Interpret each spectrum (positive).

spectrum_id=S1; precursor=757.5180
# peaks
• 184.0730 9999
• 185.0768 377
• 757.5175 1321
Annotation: Ion formula probably C41H75NO9P+. The selected precursor is its M+1 isotope peak. Eluted at 9.9 min.

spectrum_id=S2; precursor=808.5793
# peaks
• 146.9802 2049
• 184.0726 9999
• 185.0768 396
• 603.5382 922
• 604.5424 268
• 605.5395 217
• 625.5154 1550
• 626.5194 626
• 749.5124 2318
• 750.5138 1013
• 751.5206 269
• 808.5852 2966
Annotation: Tentatively the lipid PC 38:6 (C46H80NO8P, [M+H]+). The selected precursor is its M+2 isotope peak. Eluted at 10.1 min.

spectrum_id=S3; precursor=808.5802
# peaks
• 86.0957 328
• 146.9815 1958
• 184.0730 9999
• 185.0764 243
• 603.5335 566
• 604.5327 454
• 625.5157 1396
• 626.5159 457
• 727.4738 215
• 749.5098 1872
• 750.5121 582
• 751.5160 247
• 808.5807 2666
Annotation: Tentatively the lipid PC 38:6 (C46H80NO8P, [M+H]+). The selected precursor is its M+2 isotope peak. Eluted at 10.2 min.

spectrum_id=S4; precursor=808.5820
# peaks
• 146.9810 1794 <C2H5NaO4P+>
• 164.9884 218
• 184.0726 9999
• 185.0791 443 <C7H14NaO4+>
• 603.5364 762 <C39H71O4+>
• 604.5349 237
• 625.5135 2003
• 626.5192 604
• 749.5093 2156 <C41H75NaO8P+ loss of C3H9N>
• 750.5164 922
• 751.5175 282
• 808.5858 3418 <precursor>
Annotation: Ion formula probably C44H84NNaO8P+. Class: Glycerophospholipids. Another ion of the same compound would help confirm this. Eluted at 10.2 min.

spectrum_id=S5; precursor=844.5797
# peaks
• 117.0913 117 <C6H13O2+>
• 157.1234 125
• 175.1347 102 <C12H17N+•>
• 184.0728 125
• 186.1248 115 <C11H17NNa+>
• 197.1134 96
• 389.2503 125
• 505.3323 218 <C29H48NO4P+•>
• 564.3848 120
• 621.4170 263 <C35H60NO6P+•>
• 679.4574 124
• 844.5817 9999 <precursor>
Annotation: Ion formula probably C47H84NNaO8P+. Eluted at 10.6 min.

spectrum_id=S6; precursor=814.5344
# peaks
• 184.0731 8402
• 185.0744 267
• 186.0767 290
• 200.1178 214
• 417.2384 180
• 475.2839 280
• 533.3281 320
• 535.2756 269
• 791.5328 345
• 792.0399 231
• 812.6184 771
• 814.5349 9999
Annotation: Ion formula probably C45H78NNaO8P+. Another ion of the same compound would help confirm this. Eluted at 10.7 min.

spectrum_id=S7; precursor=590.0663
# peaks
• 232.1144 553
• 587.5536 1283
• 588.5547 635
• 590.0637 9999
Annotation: Likely inorganic or metal-containing ion. This scan alone may not settle the call. Eluted at 10.8 min.

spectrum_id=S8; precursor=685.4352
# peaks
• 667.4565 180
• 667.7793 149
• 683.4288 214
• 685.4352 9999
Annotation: Ion formula C42H63NaO4P+; adduct and structure open. Another ion of the same compound would help confirm this. Eluted at 11.8 min.

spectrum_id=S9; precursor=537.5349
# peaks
• 281.2948 1455 <C18H37N2+>
• 282.2791 9999 <C18H36NO+>
• 283.2827 2079
• 299.3059 2403 <C18H39N2O+>
• 300.3102 436
• 535.3190 597
• 537.5332 539 <precursor>
Annotation: [M+H]+ of C34H68N2O2; a weak lead is N-[2-(hexadecanoylamino)ethyl]hexadecanamide, CCCCCCCCCCCCCCCC(=O)NCCNC(=O)CCCCCCCCCCCCCCC or something close to it. Eluted at 12.0 min.
Chance of each structure for C34H68N2O2 [M+H]+: N-[2-(hexadecanoylamino)ethyl]hexadecanamide, CCCCCCCCCCCCCCCC(=O)NCCNC(=O)CCCCCCCCCCCCCCC (0.68) | other (0.32)

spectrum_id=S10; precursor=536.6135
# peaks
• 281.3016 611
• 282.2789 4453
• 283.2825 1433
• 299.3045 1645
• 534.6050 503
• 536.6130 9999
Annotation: Ion formula probably C37H78N+. Eluted at 12.1 min.

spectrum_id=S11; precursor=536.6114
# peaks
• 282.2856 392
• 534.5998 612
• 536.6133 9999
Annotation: Ion formula probably C37H78N+. This scan alone may not settle the call. Eluted at 12.8 min.

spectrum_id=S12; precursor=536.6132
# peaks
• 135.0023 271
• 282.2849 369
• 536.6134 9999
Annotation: Ion formula probably C37H78N+. This scan alone may not settle the call. Eluted at 12.9 min.

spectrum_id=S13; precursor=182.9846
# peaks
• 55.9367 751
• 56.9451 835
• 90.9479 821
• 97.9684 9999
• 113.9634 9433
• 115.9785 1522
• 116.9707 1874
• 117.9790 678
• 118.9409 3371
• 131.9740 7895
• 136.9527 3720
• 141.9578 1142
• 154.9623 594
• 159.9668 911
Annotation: Likely inorganic or metal-containing ion. Eluted at 13.4 min.

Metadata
Source given for the study: food metagenome
Acquired on: maXis
Study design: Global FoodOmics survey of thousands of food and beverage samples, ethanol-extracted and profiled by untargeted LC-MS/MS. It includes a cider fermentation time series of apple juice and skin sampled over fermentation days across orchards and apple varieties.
Material: food
Extract: ethanol-water
Method: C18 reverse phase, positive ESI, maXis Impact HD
Project: GFOP - Food - Plate1-26;28
